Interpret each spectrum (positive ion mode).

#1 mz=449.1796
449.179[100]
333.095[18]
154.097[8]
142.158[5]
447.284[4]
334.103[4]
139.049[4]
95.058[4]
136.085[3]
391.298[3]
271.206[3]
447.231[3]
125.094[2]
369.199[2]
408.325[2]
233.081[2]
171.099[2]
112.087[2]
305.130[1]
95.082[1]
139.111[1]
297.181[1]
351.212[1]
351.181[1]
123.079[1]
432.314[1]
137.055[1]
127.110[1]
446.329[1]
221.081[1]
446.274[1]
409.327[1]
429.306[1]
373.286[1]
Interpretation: Tentative composition C21H30NaO9+. This scan alone may not settle the call. (p = 0.72). RT 298 s.
Peak formulas, by exact mass: 171.099 C7H16NaO3+; 297.181 C18H26NaO2+ loss of C3H4O7; 333.095 C15H18NaO7+ loss of C6H12O2; 449.179 precursor

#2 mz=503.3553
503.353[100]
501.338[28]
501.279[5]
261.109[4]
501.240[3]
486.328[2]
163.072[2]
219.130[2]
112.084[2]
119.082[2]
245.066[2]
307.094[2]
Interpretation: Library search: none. Candidate ion formulas, none certain: C26H48N4NaO4+ (score 0.13, explains 68%). RT 330 s.

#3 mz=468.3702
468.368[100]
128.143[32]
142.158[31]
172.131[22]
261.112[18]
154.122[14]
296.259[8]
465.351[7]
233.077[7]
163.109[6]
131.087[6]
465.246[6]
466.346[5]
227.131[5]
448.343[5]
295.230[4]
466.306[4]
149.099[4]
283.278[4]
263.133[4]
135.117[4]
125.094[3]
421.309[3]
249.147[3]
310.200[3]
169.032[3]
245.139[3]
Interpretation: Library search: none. No confident formula. Fragments with one fitting formula: 142.158 C9H20N+, 128.143 C8H18N+. RT 307 s.

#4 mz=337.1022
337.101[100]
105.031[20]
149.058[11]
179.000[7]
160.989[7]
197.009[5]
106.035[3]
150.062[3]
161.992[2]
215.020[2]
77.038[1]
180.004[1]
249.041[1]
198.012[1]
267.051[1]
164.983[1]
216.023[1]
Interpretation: [M+Na]+ of C18H18O5, probably Diethylene glycol dibenzoate, O=C(OCCOCCOC(=O)c1ccccc1)c1ccccc1. Likely class: Benzene and substituted derivatives. (p = 0.87). RT 354 s.
Structure candidates for C18H18O5 [M+Na]+, most likely first: Diethylene glycol dibenzoate, O=C(OCCOCCOC(=O)c1ccccc1)c1ccccc1 (0.87); something else (0.13)
Peak formulas, by exact mass: 105.031 C5H6NaO+; 149.058 C7H10NaO2+ loss of C11H8O3; 337.101 precursor

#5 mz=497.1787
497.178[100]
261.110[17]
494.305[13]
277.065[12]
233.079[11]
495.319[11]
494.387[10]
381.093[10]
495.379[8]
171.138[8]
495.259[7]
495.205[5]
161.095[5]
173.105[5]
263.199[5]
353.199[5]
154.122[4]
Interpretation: Composition C25H30NaO9+; not identified further. This scan alone may not settle the call. RT 328 s.

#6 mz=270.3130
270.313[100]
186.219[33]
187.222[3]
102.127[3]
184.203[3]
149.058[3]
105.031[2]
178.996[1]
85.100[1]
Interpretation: Tentative composition C18H40N+. This scan alone may not settle the call. RT 363 s.

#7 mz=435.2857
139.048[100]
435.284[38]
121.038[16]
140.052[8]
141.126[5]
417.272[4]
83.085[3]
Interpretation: C24H39N2O5+; most likely C24H38N2O5 as [M+H]+. No structure assigned. (p = 0.81). RT 320 s.
Structure candidates for C24H38N2O5 [M+H]+, most likely first: O=C(O)CCCCCCCCCCCCCCCCC(=O)Nc1ncccc1C(=O)O (in silico) (0.11); something else (0.89)
Peak formulas, by exact mass: 121.038 C6H5N2O+; 141.126 C9H17O+; 417.272 C24H37N2O4+ loss of H2O; 435.284 precursor

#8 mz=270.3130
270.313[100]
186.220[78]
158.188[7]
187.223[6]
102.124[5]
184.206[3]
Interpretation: Tentative composition C18H40N+. This scan alone may not settle the call. RT 351 s.

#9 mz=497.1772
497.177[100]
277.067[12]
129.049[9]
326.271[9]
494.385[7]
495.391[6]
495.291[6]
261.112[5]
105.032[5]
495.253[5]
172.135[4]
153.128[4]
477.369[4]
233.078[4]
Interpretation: Composition C25H30NaO9+; not identified further. This scan alone may not settle the call. RT 330 s.

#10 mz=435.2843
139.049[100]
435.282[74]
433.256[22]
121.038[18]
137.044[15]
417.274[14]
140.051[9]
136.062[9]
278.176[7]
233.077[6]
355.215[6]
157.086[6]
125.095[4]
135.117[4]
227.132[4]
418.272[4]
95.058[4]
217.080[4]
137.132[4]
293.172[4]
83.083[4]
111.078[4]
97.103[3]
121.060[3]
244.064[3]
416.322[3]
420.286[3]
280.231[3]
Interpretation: Tentative composition C24H39N2O5+. This scan alone may not settle the call. (p = 0.78). RT 317 s.
Peak formulas, by exact mass: 125.095 C8H13O+; 135.117 C10H15+; 136.062 C4H10NO4+; 137.044 C4H9O5+; 139.049 C6H7N2O2+; 157.086 C8H13O3+; 278.176 C16H24NO3+ loss of C8H15NO2; 417.274 C24H37N2O4+ loss of H2O; 435.282 precursor

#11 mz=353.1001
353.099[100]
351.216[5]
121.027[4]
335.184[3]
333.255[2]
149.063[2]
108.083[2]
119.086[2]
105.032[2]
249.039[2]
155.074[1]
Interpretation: Tentative composition C18H18NaO6+. This scan alone may not settle the call. RT 305 s.

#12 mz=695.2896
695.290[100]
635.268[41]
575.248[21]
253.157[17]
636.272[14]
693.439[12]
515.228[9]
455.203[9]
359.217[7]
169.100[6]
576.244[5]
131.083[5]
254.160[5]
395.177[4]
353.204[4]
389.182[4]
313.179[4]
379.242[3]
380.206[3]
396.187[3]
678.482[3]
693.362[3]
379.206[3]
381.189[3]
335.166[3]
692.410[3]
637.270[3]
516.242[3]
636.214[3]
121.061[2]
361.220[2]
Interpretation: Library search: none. No confident formula. Precursor loses C2H4O2 to 635.268, C6H12O6 to 515.228. RT 325 s.

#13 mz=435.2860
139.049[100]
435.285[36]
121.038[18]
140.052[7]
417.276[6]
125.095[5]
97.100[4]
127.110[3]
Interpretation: C24H39N2O5+; most likely C24H38N2O5 as [M+H]+. No structure assigned. (p = 0.83). RT 315 s.
Structure candidates for C24H38N2O5 [M+H]+, most likely first: O=C(O)CCCCCCCCCCCCCCCCC(=O)Nc1ncccc1C(=O)O (in silico) (0.11); something else (0.89)
Peak formulas, by exact mass: 97.100 C7H13+; 121.038 C6H5N2O+; 125.095 C8H13O+; 139.049 C6H7N2O2+; 417.276 C24H37N2O4+ loss of H2O; 435.285 precursor

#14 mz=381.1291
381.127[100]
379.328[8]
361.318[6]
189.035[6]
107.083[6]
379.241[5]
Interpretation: Tentative composition C20H22NaO6+. This scan alone may not settle the call. RT 344 s.

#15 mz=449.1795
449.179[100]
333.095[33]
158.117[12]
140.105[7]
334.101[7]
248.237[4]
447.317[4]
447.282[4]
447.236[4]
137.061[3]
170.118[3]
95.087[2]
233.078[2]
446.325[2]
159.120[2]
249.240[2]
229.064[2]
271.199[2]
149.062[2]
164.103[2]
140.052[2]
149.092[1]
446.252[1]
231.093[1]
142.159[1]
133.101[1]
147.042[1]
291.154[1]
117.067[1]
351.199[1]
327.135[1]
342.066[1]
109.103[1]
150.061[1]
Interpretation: Tentative composition C21H30NaO9+. This scan alone may not settle the call. RT 300 s.

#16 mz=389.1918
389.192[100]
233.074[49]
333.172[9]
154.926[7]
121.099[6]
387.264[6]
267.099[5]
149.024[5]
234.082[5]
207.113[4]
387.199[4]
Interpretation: Tentative composition C20H30NaO6+. This scan alone may not settle the call. RT 345 s.

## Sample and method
Sample origin: Homo sapiens
Instrument: maXis
Preparation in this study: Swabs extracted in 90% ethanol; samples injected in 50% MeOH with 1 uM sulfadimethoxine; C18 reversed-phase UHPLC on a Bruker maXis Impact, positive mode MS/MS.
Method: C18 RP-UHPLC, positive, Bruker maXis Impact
Clinical group: pregnant
Material: rectal swab
Treatment: after probiotic supplement
Data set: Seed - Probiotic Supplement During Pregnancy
